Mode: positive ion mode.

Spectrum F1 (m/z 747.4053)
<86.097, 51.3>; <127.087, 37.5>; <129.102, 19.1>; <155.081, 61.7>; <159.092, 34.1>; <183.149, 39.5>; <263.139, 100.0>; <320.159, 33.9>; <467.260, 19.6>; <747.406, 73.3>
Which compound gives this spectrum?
Small ions: 159.092 C10H11N2+, 127.087 C6H11N2O+, 86.097 C5H12N+. Commonly read as 159.092 (tryptophan immonium), 86.097 (leucine or isoleucine immonium), though other structures fit. Retention 4.6 min.

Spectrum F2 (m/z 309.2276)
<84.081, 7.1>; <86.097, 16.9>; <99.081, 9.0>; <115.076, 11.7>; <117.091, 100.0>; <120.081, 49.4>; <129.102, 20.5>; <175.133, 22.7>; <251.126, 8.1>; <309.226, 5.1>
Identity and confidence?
Small ions: 120.081 C8H10N+, 117.091 C6H13O2+, 99.081 C6H11O+, 86.097 C5H12N+, 84.081 C5H10N+. Commonly read as 120.081 (phenylalanine immonium), 86.097 (leucine or isoleucine immonium), though other structures fit. Retention 4.6 min.

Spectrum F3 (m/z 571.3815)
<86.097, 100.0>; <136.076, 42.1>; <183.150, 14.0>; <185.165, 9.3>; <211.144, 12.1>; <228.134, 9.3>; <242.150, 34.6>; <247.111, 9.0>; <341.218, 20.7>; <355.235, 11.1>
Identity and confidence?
Small ions: 136.076 C8H10NO+, 86.097 C5H12N+. Commonly read as 136.076 (tyrosine immonium), 86.097 (leucine or isoleucine immonium), though other structures fit. Retention 4.7 min.

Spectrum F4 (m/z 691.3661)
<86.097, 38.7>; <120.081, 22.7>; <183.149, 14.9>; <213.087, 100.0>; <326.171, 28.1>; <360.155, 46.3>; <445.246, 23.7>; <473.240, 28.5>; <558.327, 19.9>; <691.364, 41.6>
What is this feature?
C33H51N6O10+; most likely C33H50N6O10 as [M+H]+. No structure assigned. Retention 4.7 min.
Assigned peaks: 86.097 C5H12N+; 120.081 C8H10N+; 183.149 C10H19N2O+; 213.087 C9H13N2O4+; 326.171 C15H24N3O5+; 360.155 C18H22N3O5+; 691.364 precursor
Ranked candidates for C33H50N6O10 [M+H]+: CC(C)CC(N)C(=O)NC(CC(C)C)C(=O)N1CCCC1C(=O)NC(CC(=O)O)C(=O)NC(Cc1ccccc1)C(=O)NC(CO)C(=O)O (in silico): 10%; CCC(C)C(NC(=O)C(CC(=O)O)NC(=O)C1CCCN1)C(=O)NC(CC(C)C)C(=O)NC(CO)C(=O)NC(Cc1ccccc1)C(=O)O (in silico): 3%; not listed: 87%

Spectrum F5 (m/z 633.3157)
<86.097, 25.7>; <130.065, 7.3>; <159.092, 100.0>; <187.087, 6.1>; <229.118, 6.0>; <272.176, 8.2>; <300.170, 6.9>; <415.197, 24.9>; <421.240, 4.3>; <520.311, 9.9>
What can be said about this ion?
Small ions: 159.092 C10H11N2+, 130.065 C9H8N+, 86.097 C5H12N+. Commonly read as 159.092 (tryptophan immonium), 86.097 (leucine or isoleucine immonium), though other structures fit. Ranked ion formulas (unconfirmed): C29H50N2O11P+ 0.09. Retention 4.8 min.

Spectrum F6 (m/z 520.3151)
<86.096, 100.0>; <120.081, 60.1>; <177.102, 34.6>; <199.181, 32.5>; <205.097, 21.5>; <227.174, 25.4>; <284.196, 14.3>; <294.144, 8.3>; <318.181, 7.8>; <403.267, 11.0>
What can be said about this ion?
Small ions: 120.081 C8H10N+, 86.096 C5H12N+. Commonly read as 120.081 (phenylalanine immonium), 86.096 (leucine or isoleucine immonium), though other structures fit. Retention 4.8 min.

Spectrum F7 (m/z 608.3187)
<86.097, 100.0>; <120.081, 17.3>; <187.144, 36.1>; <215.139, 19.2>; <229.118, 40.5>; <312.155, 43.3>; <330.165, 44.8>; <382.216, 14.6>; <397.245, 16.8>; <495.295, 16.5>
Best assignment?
Small ions: 120.081 C8H10N+, 86.097 C5H12N+. Commonly read as 120.081 (phenylalanine immonium), 86.097 (leucine or isoleucine immonium), though other structures fit. Retention 4.8 min.

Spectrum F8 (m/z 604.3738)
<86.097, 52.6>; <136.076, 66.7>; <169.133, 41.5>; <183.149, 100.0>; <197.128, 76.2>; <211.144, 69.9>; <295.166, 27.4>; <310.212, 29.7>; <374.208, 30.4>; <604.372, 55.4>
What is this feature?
Small ions: 136.076 C8H10NO+, 86.097 C5H12N+. Commonly read as 136.076 (tyrosine immonium), 86.097 (leucine or isoleucine immonium), though other structures fit. Ranked ion formulas (unconfirmed): C36H50N3O5+ 0.09. Retention 4.9 min.

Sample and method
Sample origin: Escherichia coli
Mass spectrometer: Q Exactive
Preparation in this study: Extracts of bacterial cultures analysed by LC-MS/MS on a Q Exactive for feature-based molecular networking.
Strain: Nissle
Title: LC-MS viewer Example Data E. coli Nissel
Keywords: LC-MS viewer, Feature-based Molecular Networking, Metabolomics, Test Data, KO Mutant, E. coli Nissel
Accession: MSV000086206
